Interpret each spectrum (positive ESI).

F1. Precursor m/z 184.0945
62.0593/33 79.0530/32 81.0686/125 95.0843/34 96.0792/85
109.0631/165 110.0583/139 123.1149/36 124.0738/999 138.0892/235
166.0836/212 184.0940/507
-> Tentative composition C7H15NNaO3+. This ion alone may not settle the call. Confidence 0.66. Retention 242 s.
Peaks:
- 96.0792 = C4H11NNa+ (C3H4O3 lost)
- 109.0631 = C5H10NaO+ (C2H5NO2 lost)
- 110.0583 = C4H9NNaO+ (C3H6O2 lost)
- 124.0738 = C5H11NNaO+ (C2H4O2 lost)
- 138.0892 = C6H13NNaO+ (CH2O2 lost)
- 166.0836 = C7H13NNaO2+ (H2O lost)
- 184.0940 = C7H15NNaO3+ precursor

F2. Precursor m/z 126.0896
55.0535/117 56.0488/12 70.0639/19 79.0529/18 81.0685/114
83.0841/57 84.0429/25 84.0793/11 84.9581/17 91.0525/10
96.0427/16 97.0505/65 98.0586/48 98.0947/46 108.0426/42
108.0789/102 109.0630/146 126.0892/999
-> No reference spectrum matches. No confident formula. Mass differences fit NH3 to 109.0630, H2O to 108.0789, HNCO to 83.0841, CH3NO to 81.0685. Fragments with one fitting formula: 97.0505 C3H5N4+, 56.0488 C3H6N+, 55.0535 C4H7+. Retention 244 s.

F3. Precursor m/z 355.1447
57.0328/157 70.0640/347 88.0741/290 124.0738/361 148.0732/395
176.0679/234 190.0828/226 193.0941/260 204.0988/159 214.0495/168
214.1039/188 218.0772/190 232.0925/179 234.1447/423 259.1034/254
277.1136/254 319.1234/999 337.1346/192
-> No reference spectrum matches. No confident formula. Mass differences fit H2O to 337.1346, 2 H2O to 319.1234. Fragments with one fitting formula: 57.0328 C3H5O+. Retention 245 s.

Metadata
Species: Mus musculus
Instrument: Q Exactive
Title: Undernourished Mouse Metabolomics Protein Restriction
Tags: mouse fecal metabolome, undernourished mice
